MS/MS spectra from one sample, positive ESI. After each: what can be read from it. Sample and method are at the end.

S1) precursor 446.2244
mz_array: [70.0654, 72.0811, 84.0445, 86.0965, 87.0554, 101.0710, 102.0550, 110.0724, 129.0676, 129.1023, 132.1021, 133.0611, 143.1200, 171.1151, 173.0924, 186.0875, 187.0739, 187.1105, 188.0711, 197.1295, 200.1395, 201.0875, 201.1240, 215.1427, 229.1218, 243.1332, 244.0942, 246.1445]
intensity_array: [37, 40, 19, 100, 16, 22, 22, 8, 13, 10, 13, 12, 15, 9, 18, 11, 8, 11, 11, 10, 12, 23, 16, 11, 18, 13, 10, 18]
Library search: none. No formula scored well. Small ions: 102.0550 C4H8NO2+, 101.0710 C4H9N2O+, 87.0554 C3H7N2O+, 86.0965 C5H12N+, 84.0445 C4H6NO+, 72.0811 C4H10N+, 70.0654 C4H8N+. Possible markers: 86.0965 (leucine or isoleucine immonium), 84.0445 (glutamate or glutamine fragment), 70.0654 (proline immonium). Observed at 1.0 min.

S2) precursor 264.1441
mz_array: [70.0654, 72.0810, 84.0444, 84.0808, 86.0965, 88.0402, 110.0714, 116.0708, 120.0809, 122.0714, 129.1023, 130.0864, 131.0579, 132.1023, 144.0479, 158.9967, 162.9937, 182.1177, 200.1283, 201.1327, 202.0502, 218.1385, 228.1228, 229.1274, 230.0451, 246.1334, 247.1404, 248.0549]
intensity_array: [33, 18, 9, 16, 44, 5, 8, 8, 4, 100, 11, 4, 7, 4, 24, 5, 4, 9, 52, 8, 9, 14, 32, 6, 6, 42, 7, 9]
Tentative composition C11H22NO6+. Observed at 0.8 min.
Annotated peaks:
- 246.1334 = C11H20NO5+ (H2O lost)
- 228.1228 = C11H18NO4+ (2 H2O lost)
- 218.1385 = C10H20NO4+ (CH2O2 lost)
- 200.1283 = C10H18NO3+ (CH2O2 + H2O lost)
- 182.1177 = C10H16NO2+ (CH6O4 lost)
- 132.1023 = C6H14NO2+
- 130.0864 = C6H12NO2+
- 120.0809 = C8H10N+
- 116.0708 = C5H10NO2+
- 88.0402 = C3H6NO2+
- 86.0965 = C5H12N+
- 84.0808 = C5H10N+
- 84.0444 = C4H6NO+
- 72.0810 = C4H10N+
- 70.0654 = C4H8N+

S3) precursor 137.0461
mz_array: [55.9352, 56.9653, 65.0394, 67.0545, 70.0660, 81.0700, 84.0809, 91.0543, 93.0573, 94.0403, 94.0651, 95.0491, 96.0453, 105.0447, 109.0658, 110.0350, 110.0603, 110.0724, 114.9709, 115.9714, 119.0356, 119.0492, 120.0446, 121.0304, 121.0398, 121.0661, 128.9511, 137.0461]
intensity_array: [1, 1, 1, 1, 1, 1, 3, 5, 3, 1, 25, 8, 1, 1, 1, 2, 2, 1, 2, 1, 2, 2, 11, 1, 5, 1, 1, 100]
Ion C5H5N4O+, likely [M+H]+ of C5H4N4O; structure open. Observed at 0.9 min.

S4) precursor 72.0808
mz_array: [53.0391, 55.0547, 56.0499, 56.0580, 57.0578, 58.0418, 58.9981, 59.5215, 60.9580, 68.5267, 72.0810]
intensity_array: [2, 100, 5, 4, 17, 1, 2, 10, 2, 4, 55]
Ion formula C4H10N+; adduct and structure open. Possibly formed in the source. Observed at 0.9 min.
Annotated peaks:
- 72.0810 = C4H10N+ (precursor)
- 56.0499 = C3H6N+ (CH4 lost)
- 55.0547 = C4H7+ (NH3 lost)

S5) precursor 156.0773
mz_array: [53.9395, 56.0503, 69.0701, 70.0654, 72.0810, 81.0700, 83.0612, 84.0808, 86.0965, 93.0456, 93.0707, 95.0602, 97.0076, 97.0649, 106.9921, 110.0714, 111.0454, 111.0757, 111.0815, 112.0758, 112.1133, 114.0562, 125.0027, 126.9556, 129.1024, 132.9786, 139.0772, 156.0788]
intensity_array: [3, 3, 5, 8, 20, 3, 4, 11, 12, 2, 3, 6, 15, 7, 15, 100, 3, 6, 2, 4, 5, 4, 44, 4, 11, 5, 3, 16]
Likely histidine, NC(Cc1c[nH]cn1)C(=O)O (C6H9N3O2, [M+H]+). Likely class: Carboxylic acids and derivatives. Observed at 0.8 min.
Annotated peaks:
- 110.0714 = C5H8N3+ histidine immonium
- 95.0602 = C5H7N2+ (CH3NO2 lost)
- 84.0808 = C5H10N+ (CN2O2 lost)
- 72.0810 = C4H10N+ (C2N2O2 lost)
- 70.0654 = C4H8N+ (C2H2N2O2 lost)
- 69.0701 = C5H9+ (CHN3O2 lost)
Possible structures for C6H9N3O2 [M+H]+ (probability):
- histidine, NC(Cc1c[nH]cn1)C(=O)O: 0.77
- none of these: 0.23

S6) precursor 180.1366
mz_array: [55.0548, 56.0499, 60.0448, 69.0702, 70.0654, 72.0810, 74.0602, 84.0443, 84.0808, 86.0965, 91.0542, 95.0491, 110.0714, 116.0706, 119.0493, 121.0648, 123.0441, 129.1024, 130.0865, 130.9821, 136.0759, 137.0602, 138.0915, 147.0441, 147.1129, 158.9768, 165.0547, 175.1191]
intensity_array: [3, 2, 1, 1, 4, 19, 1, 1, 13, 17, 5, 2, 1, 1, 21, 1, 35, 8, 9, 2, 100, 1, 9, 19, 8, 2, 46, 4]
Tentative composition C11H18NO+. This spectrum alone may not be enough to confirm it. Observed at 0.8 min.
Annotated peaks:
- 138.0915 = C8H12NO+ (C3H6 lost)
- 136.0759 = C8H10NO+ (C3H8 lost)
- 91.0542 = C7H7+ (C4H11NO lost)
- 86.0965 = C5H12N+ (C6H6O lost)
- 84.0808 = C5H10N+ (C6H8O lost)
- 72.0810 = C4H10N+

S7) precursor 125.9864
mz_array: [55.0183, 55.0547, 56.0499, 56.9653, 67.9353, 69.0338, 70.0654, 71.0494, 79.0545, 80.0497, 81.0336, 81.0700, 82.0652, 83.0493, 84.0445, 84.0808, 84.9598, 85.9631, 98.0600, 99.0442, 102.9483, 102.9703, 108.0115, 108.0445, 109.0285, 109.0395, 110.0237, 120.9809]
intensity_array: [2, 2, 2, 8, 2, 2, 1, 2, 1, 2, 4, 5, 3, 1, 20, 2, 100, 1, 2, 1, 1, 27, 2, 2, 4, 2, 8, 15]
Reads as calcium adduct ion (CaC3H4NO2+). Observed at 1.0 min.

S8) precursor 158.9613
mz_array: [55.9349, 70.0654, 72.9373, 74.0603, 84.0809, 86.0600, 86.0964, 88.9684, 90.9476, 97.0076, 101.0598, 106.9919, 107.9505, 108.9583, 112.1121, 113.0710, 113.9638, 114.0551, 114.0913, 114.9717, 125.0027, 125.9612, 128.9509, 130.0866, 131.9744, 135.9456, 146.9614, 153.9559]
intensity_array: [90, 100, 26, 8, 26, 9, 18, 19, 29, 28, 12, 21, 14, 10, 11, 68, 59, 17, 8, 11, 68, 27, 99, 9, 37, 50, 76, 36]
Reads as iron adduct ion (FeC3H5NO3+). This scan alone may not settle the call. Observed at 0.9 min.

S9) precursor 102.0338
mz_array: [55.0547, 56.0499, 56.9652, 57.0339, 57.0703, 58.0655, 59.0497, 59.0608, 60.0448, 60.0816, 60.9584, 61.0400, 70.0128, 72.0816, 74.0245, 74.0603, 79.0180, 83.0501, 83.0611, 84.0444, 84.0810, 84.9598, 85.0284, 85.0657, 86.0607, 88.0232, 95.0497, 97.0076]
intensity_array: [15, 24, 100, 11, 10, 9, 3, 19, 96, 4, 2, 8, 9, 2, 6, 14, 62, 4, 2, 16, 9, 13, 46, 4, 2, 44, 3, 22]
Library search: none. No formula scored well. Observed at 1.0 min.

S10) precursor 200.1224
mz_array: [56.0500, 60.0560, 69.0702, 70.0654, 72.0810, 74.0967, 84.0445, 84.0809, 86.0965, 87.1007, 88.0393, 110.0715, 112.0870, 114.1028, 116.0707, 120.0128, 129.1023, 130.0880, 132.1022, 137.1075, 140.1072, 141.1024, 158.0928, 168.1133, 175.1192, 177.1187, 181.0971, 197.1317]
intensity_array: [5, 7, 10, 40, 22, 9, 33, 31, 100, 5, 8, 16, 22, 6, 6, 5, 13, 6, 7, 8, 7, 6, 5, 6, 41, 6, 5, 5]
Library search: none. No formula scored well. Small ions: 137.1075 C8H13N2+, 86.0965 C5H12N+, 84.0809 C5H10N+, 74.0967 C4H12N+, 72.0810 C4H10N+, 70.0654 C4H8N+, 69.0702 C5H9+. Possible markers: 86.0965 (leucine or isoleucine immonium), 84.0809 (lysine or pipecolate immonium), 70.0654 (proline immonium). Observed at 0.8 min.

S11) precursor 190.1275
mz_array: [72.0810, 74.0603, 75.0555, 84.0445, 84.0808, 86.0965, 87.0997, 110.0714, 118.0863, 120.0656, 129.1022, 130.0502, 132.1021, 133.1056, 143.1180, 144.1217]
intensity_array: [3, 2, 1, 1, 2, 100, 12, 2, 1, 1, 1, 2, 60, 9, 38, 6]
Ion C8H17N2O3+, likely [M+H]+ of C8H16N2O3; structure open. Likely class: Carboxylic acids and derivatives. The selected precursor is its M+1 isotope peak. Observed at 0.7 min.

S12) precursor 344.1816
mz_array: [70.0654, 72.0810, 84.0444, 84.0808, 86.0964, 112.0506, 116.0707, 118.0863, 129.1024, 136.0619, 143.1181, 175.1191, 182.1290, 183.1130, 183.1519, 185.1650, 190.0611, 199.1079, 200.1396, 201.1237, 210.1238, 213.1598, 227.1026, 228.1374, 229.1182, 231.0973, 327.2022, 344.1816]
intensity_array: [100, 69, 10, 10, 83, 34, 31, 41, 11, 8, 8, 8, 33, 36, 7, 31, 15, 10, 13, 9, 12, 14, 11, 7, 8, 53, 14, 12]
[M+H]+ of C15H25N3O6; a weak lead is Leu-Asp-Pro, CC(C)CC(N)C(=O)NC(CC(=O)O)C(=O)N1CCCC1C(=O)O or something close to it. Observed at 0.8 min.
Annotated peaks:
- 344.1816 = C15H26N3O6+ (precursor)
- 231.0973 = C9H15N2O5+
- 229.1182 = C10H17N2O4+
- 227.1026 = C10H15N2O4+
- 213.1598 = C11H21N2O2+
- 210.1238 = C10H16N3O2+
- 201.1237 = C9H17N2O3+
- 200.1396 = C9H18N3O2+
- 199.1079 = C9H15N2O3+
- 185.1650 = C10H21N2O+
- 183.1130 = C9H15N2O2+
- 182.1290 = C9H16N3O+
- 143.1181 = C7H15N2O+
- 136.0619 = C4H10NO4+
- 129.1024 = C6H13N2O+
- 118.0863 = C5H12NO2+
- 116.0707 = C5H10NO2+
- 112.0506 = C4H6N3O+
- 86.0964 = C5H12N+
- 84.0808 = C5H10N+
- 84.0444 = C4H6NO+
- 72.0810 = C4H10N+
- 70.0654 = C4H8N+
Possible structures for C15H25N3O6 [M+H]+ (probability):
- Leu-Asp-Pro, CC(C)CC(N)C(=O)NC(CC(=O)O)C(=O)N1CCCC1C(=O)O: 0.18
- Ile-Asp-Pro, CCC(C)C(N)C(=O)NC(CC(=O)O)C(=O)N1CCCC1C(=O)O: 0.08
- none of these: 0.74

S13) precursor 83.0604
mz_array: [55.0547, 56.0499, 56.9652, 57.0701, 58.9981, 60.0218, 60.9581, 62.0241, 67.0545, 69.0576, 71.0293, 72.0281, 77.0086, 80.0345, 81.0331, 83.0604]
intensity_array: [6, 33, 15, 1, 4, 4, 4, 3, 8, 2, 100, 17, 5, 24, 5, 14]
Tentative composition C4H7N2+. This spectrum alone may not be enough to confirm it. Much of the strong signal is not assigned to this ion. Observed at 0.9 min.

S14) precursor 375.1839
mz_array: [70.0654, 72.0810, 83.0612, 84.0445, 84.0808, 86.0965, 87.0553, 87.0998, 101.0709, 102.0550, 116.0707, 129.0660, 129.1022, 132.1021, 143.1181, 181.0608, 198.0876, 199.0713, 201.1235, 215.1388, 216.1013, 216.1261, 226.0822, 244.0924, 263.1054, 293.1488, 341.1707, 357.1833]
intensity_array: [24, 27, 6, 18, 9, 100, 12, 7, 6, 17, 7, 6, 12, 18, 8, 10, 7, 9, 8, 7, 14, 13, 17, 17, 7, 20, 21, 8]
Ion C15H27N4O7+, likely [M+H]+ of C15H26N4O7; structure open. This scan alone may not settle the call. Observed at 0.8 min.
Annotated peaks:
- 244.0924 = C9H14N3O5+
- 226.0822 = C9H12N3O4+
- 216.1013 = C13H14NO2+
- 215.1388 = C10H19N2O3+
- 201.1235 = C9H17N2O3+
- 199.0713 = C8H11N2O4+
- 198.0876 = C8H12N3O3+
- 181.0608 = C8H9N2O3+
- 143.1181 = C7H15N2O+
- 132.1021 = C6H14NO2+
- 129.1022 = C6H13N2O+
- 129.0660 = C5H9N2O2+
- 116.0707 = C5H10NO2+
- 102.0550 = C4H8NO2+
- 101.0709 = C4H9N2O+
- 87.0553 = C3H7N2O+
- 86.0965 = C5H12N+
- 84.0808 = C5H10N+
- 84.0445 = C4H6NO+
- 83.0612 = C4H7N2+
- 72.0810 = C4H10N+
- 70.0654 = C4H8N+

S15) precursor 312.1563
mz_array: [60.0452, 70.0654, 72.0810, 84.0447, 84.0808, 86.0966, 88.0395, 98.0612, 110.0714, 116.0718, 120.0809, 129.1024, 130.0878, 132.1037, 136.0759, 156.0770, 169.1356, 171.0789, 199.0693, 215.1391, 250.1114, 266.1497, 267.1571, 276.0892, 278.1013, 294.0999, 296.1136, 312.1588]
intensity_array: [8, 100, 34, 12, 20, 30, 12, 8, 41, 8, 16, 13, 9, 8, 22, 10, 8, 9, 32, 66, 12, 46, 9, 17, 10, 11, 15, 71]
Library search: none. Candidate ion formulas, none certain: C14H22N3O5+ (75% of fragment height). Neutral losses: CH2O2 to 266.1497. Small ions: 120.0809 C8H10N+, 116.0718 C5H10NO2+, 98.0612 C5H8NO+, 88.0395 C3H6NO2+, 86.0966 C5H12N+, 84.0808 C5H10N+, 84.0447 C4H6NO+, 72.0810 C4H10N+, 70.0654 C4H8N+, 60.0452 C2H6NO+. Possible markers: 120.0809 (phenylalanine immonium), 86.0966 (leucine or isoleucine immonium), 84.0808 (lysine or pipecolate immonium). Observed at 0.8 min.

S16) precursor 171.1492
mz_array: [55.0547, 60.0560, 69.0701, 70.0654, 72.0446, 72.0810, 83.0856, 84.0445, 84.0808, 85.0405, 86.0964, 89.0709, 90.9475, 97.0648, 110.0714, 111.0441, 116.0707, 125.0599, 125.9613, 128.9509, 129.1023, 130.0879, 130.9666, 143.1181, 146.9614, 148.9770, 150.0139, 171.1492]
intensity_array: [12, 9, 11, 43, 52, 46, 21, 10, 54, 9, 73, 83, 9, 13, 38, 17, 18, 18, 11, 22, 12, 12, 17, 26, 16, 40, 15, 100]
Tentative composition C9H19N2O+. Observed at 0.9 min.
Annotated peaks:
- 171.1492 = C9H19N2O+ (precursor)
- 143.1181 = C7H15N2O+ (C2H4 lost)
- 129.1023 = C6H13N2O+ (C3H6 lost)
- 97.0648 = C6H9O+ (C3H10N2 lost)
- 89.0709 = C3H9N2O+ (C6H10 lost)
- 86.0964 = C5H12N+ (C4H7NO lost)
- 85.0405 = C3H5N2O+ (C6H14 lost)
- 84.0808 = C5H10N+ (C4H9NO lost)
- 84.0445 = C4H6NO+ (C5H13N lost)
- 83.0856 = C6H11+ (C3H8N2O lost)
- 72.0810 = C4H10N+ (C5H9NO lost)
- 72.0446 = C3H6NO+ (C6H13N lost)
- 70.0654 = C4H8N+
- 69.0701 = C5H9+
- 55.0547 = C4H7+

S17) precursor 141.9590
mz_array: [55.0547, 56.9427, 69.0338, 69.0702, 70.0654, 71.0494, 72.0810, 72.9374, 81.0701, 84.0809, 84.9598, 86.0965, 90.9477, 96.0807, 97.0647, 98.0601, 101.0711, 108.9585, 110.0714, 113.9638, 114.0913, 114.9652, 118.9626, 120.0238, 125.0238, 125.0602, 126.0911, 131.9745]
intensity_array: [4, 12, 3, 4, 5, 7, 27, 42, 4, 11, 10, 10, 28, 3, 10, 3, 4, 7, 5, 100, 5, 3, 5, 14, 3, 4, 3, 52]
Reads as iron adduct ion (FeC3H4NO2+). Observed at 1.0 min.

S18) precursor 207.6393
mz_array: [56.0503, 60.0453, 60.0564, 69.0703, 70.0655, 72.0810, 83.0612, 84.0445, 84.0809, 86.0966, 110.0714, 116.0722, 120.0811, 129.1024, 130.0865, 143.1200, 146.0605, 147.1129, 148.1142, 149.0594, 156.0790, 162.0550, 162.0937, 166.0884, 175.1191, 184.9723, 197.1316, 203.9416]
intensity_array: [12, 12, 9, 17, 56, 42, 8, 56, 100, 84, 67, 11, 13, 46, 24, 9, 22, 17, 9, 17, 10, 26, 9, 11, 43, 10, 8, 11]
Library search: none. No formula scored well. Observed at 0.9 min.

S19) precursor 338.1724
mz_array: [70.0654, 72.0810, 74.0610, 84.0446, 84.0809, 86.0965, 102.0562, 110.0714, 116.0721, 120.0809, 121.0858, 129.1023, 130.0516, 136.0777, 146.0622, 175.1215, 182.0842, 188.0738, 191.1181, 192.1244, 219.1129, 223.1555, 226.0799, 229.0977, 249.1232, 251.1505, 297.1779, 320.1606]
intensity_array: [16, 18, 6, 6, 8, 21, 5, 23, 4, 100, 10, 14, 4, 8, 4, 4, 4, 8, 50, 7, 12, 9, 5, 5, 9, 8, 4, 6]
[M+H]+ of C16H23N3O5; a weak lead is Thr-Ala-Phe, CC(NC(=O)C(N)C(C)O)C(=O)NC(Cc1ccccc1)C(=O)O or something close to it. Observed at 1.0 min.
Annotated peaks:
- 320.1606 = C16H22N3O4+ (H2O lost)
- 249.1232 = C13H17N2O3+ (C3H7NO2 lost)
- 229.0977 = C13H13N2O2+
- 219.1129 = C12H15N2O2+
- 191.1181 = C11H15N2O+
- 129.1023 = C6H13N2O+
- 120.0809 = C8H10N+
- 110.0714 = C5H8N3+
- 102.0562 = C4H8NO2+
- 86.0965 = C5H12N+
- 84.0809 = C5H10N+
- 84.0446 = C4H6NO+
- 74.0610 = C3H8NO+
- 72.0810 = C4H10N+
- 70.0654 = C4H8N+

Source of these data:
Species: Mus musculus
Mass spectrometer: Q-Exactive
Study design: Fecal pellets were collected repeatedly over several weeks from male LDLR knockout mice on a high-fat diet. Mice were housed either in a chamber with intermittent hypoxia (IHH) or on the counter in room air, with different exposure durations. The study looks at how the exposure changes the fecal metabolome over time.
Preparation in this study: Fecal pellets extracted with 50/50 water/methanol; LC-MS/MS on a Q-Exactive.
Genotype: LDLR knockout
Dose: 8 weeks
Medium: high-fat diet
Time: collection 13
Extract: 50/50 water/methanol
Material: feces
Treatment: room air control
Setting: On counter
Cage: 3
Latitude and longitude as deposited: 32.84 N, 117.26 W
Project: Mouse Fecal Metabolites
